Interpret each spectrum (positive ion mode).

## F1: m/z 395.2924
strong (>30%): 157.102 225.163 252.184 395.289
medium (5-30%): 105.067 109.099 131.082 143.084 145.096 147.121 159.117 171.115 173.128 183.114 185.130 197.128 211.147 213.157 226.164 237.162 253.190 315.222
Tentative composition C27H39O2+. Possibly formed in the source. tR 5.6 min.

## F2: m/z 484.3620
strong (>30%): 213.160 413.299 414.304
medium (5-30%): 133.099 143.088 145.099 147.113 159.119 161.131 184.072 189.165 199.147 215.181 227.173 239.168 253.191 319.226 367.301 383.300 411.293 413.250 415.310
Tentative composition C27H50NO6+. Class: Steroids and steroid derivatives. tR 5.3 min.
Peak formulas, by exact mass: 133.099 = C10H13+ | 145.099 = C11H13+ | 161.131 = C12H17+ | 199.147 = C15H19+ | 213.160 = C16H21+ | 253.191 = C19H25+ | 413.299 = C27H41O3+ (H9NO3 lost)

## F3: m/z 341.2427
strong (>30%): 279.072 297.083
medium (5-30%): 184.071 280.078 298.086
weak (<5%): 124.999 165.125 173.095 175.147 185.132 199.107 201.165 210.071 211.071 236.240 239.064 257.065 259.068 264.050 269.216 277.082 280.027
Ion formula C21H34NaO2+; adduct and structure open. Another ion of the same compound would help confirm this. Much of the strong signal is not assigned to this ion. tR 7.9 min.

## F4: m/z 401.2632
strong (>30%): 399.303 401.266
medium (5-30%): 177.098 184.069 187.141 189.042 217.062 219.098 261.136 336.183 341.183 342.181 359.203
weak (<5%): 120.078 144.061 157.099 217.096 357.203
Tentative composition C23H38NaO4+. A better scan would help confirm this. Much of the strong signal is not assigned to this ion. tR 6.9 min.

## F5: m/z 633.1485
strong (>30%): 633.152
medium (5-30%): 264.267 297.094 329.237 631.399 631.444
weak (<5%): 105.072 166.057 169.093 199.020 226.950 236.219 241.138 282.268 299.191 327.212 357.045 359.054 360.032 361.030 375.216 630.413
Likely siloxane background ion. A better scan would help confirm this. tR 8.2 min.

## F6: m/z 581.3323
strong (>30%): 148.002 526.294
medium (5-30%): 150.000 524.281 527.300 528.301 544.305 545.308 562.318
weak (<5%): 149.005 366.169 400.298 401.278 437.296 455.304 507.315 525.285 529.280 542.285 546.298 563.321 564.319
C29H51NNaO7S+; most likely C29H51NO7S as [M+Na]+. No structure assigned. Class: Steroids and steroid derivatives. What was isolated is the M+1 isotope of that ion. tR 4.9 min.

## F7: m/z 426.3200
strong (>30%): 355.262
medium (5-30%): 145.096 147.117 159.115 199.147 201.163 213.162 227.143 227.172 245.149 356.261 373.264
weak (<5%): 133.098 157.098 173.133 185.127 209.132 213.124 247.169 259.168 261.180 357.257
[M+NH4]+ of C24H40O5; probably cholic acid, CC(CCC(=O)O)C1CCC2C3C(O)CC4CC(O)CCC4(C)C3CC(O)C12C or a near isomer. Class: Steroids and steroid derivatives. A better scan would help confirm this. tR 5.0 min.
Candidates for C24H40O5 [M+NH4]+, with the chance of each: cholic acid, CC(CCC(=O)O)C1CCC2C3C(O)CC4CC(O)CCC4(C)C3CC(O)C12C 0.16 | 1beta,3alpha,7alpha-Trihydroxy-5beta-cholan-24-oic Acid, CC(CCC(=O)O)C1CCC2C3C(O)CC4CC(O)CC(O)C4(C)C3CCC12C 0.04 | avicholic acid, CC(CCC(=O)O)C1C(O)CC2C3C(O)CC4CC(O)CCC4(C)C3CCC21C 0.03 | CC(CCC(=O)O)C1CC(O)C2C3CCC4CC(O)CCC4(C)C3C(O)CC12C 0.03 | none of these 0.74
Peak formulas, by exact mass: 157.098 = C12H13+ | 159.115 = C12H15+ | 199.147 = C15H19+ | 201.163 = C15H21+ | 209.132 = C16H17+ | 213.162 = C16H21+ | 227.143 = C16H19O+ | 355.262 = C24H35O2+ (H9NO3 lost)

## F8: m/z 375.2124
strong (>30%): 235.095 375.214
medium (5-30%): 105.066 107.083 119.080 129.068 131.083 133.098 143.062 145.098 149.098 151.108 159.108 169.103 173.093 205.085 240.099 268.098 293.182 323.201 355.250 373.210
Tentatively the lipid FA 20:4;O3 (C20H32O5, [M+Na]+). tR 5.2 min.
Peak formulas, by exact mass: 151.108 = C8H16NaO+ | 205.085 = C12H13O3+ | 235.095 = C13H15O4+

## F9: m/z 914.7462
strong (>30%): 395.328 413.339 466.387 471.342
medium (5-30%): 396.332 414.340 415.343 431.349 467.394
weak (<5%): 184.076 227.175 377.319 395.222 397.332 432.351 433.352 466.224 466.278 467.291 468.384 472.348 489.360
Tentative composition C56H100NO8+. Class: Steroids and steroid derivatives. Another ion of the same compound would help confirm this. tR 6.3 min.
Peak formulas, by exact mass: 395.328 = C28H43O+ | 413.339 = C28H45O2+ | 431.349 = C28H47O3+ | 466.387 = C28H52NO4+ | 471.342 = C30H47O4+

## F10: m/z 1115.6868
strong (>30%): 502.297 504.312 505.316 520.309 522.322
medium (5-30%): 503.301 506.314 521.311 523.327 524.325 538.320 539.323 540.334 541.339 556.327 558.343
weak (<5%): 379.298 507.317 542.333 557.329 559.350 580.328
Tentative composition C58H103N2O14S2+. Class: Steroids and steroid derivatives. tR 4.9 min.
Candidates for C29H51NO7S [2M+H]+, with the chance of each: CC(CCCC(C)C1CCC2C3C(O)CC4CC(O)CCC4(C)C3CC(O)C12C)C(=O)NCCS(=O)(=O)O 0.27 | CC(CCCC(C)C1CCC2C3C(O)CC4CC(O)CC(O)C4(C)C3CCC12C)C(=O)NCCS(=O)(=O)O 0.04 | CC(CCCC(C)C1C(O)CC2C3C(O)CC4CC(O)CCC4(C)C3CCC21C)C(=O)NCCS(=O)(=O)O (in silico) 0.03 | none of these 0.66

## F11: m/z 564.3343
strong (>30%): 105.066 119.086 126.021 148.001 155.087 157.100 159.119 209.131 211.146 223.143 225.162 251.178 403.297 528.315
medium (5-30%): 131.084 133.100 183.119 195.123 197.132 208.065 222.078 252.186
C29H51NNaO6S+; most likely C29H51NO6S as [M+Na]+. No structure assigned. Class: Steroids and steroid derivatives. A better scan would help confirm this. tR 5.3 min.
Candidates for C29H51NO6S [M+Na]+, with the chance of each: 3alpha,7alpha-dihydroxy-5beta-cholestan-26-oyl taurine, CC(CCCC(C)C1CCC2C3C(O)CC4CC(O)CCC4(C)C3CCC12C)C(=O)NCCS(=O)(=O)O 0.26 | CC(CCCCCC(=O)NCCS(=O)(=O)O)C1CCC2C3CCC4CC(O)CCC4(C)C3CC(O)C12C (in silico) 0.03 | none of these 0.71
Peak formulas, by exact mass: 119.086 = C9H11+ | 126.021 = C2H8NO3S+ | 133.100 = C10H13+ | 157.100 = C12H13+ | 159.119 = C9H19S+ | 183.119 = C11H19S+ | 195.123 = C8H19O5+ | 222.078 = C8H16NO4S+

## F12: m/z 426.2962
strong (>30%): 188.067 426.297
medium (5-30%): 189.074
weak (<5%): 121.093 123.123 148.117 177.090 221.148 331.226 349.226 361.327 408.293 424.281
[M+Na]+ of C25H41NO3; probably Phe-C16:0, CCCCCCCCCCCCCCCC(=O)NC(Cc1ccccc1)C(=O)O or a near isomer. Class: Carboxylic acids and derivatives. Another ion of the same compound would help confirm this. tR 7.5 min.
Peak formulas, by exact mass: 177.090 = C11H13O2+ | 188.067 = C9H11NNaO2+ | 221.148 = C12H22NaO2+ | 331.226 = C21H31O3+ (C4H10NNa lost) | 426.297 = C25H41NNaO3+ precursor

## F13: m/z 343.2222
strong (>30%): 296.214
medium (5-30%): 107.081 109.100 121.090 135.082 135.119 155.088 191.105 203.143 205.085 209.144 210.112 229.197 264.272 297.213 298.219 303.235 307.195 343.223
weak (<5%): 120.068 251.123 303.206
Tentative composition C20H32NaO3+. A better scan would help confirm this. tR 6.4 min.

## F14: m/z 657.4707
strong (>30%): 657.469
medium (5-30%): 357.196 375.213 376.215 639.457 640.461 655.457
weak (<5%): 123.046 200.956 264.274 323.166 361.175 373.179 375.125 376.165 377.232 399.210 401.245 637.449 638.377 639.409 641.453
Tentative composition C40H65O7+. tR 8.3 min.
Peak formulas, by exact mass: 361.175 = C24H25O3+ | 375.213 = C22H31O5+ | 377.232 = C22H33O5+ | 399.210 = C24H31O5+ | 639.457 = C40H63O6+ (H2O lost) | 657.469 = C40H65O7+ precursor

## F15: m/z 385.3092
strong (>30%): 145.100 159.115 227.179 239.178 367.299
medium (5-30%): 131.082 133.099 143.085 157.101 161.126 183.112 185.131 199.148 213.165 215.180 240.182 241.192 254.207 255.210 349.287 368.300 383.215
C26H41O2+; most likely C26H44O4 as [M+H-2H2O]+. No structure assigned. Class: Steroids and steroid derivatives. tR 5.7 min.
Candidates for C26H44O4 [M+H-2H2O]+, with the chance of each: CCC(=O)CCC(C)C1CCC2C3C(O)CC4CC(O)CCC4(C)C3CC(O)C12C 0.06 | CC(=O)CCCC(C)C1CCC2C3C(O)CC4CC(O)CCC4(C)C3CC(O)C12C (in silico) 0.04 | none of these 0.90
Peak formulas, by exact mass: 133.099 = C10H13+ | 143.085 = C11H11+ | 145.100 = C11H13+ | 157.101 = C12H13+ | 159.115 = C12H15+ | 185.131 = C14H17+ | 199.148 = C15H19+ | 215.180 = C16H23+ | 227.179 = C17H23+ | 239.178 = C18H23+ | 241.192 = C18H25+ | 255.210 = C19H27+ | 349.287 = C26H37+ (2 H2O lost) | 367.299 = C26H39O+ (H2O lost)

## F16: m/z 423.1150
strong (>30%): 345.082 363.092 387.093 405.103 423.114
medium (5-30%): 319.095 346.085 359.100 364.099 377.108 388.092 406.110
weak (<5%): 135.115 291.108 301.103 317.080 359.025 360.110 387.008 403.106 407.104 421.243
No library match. Ranked ion formulas (unconfirmed): C20H18F3N2O5+ 0.17. Precursor loses H2O to 405.103, 2 H2O to 387.093, C2H4O2 to 363.092, CH2O2 + H2O to 359.100. tR 5.6 min.

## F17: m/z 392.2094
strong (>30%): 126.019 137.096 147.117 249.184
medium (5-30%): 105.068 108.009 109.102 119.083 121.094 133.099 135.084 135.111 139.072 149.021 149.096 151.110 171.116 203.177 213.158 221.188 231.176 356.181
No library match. No confident formula. By mass alone: 171.116 C13H15+, 109.102 C8H13+. tR 4.5 min.

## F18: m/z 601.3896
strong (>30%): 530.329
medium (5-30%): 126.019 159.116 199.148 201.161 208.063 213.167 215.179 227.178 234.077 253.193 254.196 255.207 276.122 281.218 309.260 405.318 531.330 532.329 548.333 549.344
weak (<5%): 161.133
Tentative composition C31H57N2O7S+. Another ion of the same compound would help confirm this. tR 5.3 min.
Peak formulas, by exact mass: 126.019 = C5H4NO3+ | 159.116 = C12H15+ | 201.161 = C15H21+ | 208.063 = C7H14NO4S+ | 213.167 = C13H25S+ | 215.179 = C16H23+ | 227.178 = C17H23+ | 234.077 = C9H16NO4S+ | 253.193 = C19H25+ | 255.207 = C19H27+ | 281.218 = C16H29N2O2+ | 309.260 = C20H37S+ | 530.329 = C31H48NO4S+ (H9NO3 lost) | 548.333 = C31H50NO5S+ (2 H2O + NH3 lost)

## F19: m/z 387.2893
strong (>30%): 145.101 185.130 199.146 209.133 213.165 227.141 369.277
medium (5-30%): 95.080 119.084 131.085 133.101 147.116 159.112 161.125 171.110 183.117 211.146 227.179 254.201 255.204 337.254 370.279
[M+H-2H2O]+ of C25H42O5, probably Cholic Acid, Methyl Ester, COC(=O)CCC(C)C1CCC2C3C(O)CC4CC(O)CCC4(C)C3CC(O)C12C. Class: Steroids and steroid derivatives. tR 5.6 min.
Candidates for C25H42O5 [M+H-2H2O]+, with the chance of each: Cholic Acid, Methyl Ester, COC(=O)CCC(C)C1CCC2C3C(O)CC4CC(O)CCC4(C)C3CC(O)C12C 0.88 | none of these 0.12
Peak formulas, by exact mass: 119.084 = C9H11+ | 131.085 = C10H11+ | 133.101 = C10H13+ | 145.101 = C11H13+ | 147.116 = C11H15+ | 185.130 = C14H17+ | 199.146 = C15H19+ | 211.146 = C16H19+ | 227.141 = C16H19O+ | 227.179 = C17H23+ | 369.277 = C25H37O2+ (H2O lost)

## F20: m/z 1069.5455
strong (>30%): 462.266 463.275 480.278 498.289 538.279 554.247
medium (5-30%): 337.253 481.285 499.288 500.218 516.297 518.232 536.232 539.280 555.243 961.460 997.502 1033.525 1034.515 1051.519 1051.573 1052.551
Tentative composition C52H90KN2O14S2+. Another ion of the same compound would help confirm this. tR 4.3 min.
Peak formulas, by exact mass: 961.460 = C49H78KO14S+ | 1033.525 = C52H86KN2O12S2+ (2 H2O lost) | 1051.519 = C52H88KN2O13S2+ (H2O lost)

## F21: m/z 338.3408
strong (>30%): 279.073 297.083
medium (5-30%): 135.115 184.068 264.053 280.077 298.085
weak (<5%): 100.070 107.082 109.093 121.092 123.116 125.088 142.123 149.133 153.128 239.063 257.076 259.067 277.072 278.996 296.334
Tentative composition C22H44NO+. A better scan would help confirm this. Much of the strong signal is not assigned to this ion. tR 8.2 min.

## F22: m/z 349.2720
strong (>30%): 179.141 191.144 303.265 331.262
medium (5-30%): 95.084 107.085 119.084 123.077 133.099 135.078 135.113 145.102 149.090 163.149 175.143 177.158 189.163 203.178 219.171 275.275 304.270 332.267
C22H37O3+; most likely C22H36O3 as [M+H]+. No structure assigned. tR 5.9 min.
Peak formulas, by exact mass: 95.084 = C7H11+ | 107.085 = C8H11+ | 119.084 = C9H11+ | 133.099 = C10H13+ | 179.141 = C12H19O+ | 189.163 = C14H21+ | 203.178 = C15H23+ | 219.171 = C15H23O+ | 303.265 = C21H35O+ (CH2O2 lost) | 331.262 = C22H35O2+ (H2O lost)

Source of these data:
Source given for the study: animalia
MS platform: maXis
Preparation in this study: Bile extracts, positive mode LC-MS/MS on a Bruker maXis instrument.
Material: bile
Method: positive mode LC-MS/MS, maXis
Title: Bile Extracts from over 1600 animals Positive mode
Keywords: Bile Acids, Animals, Bile Salts
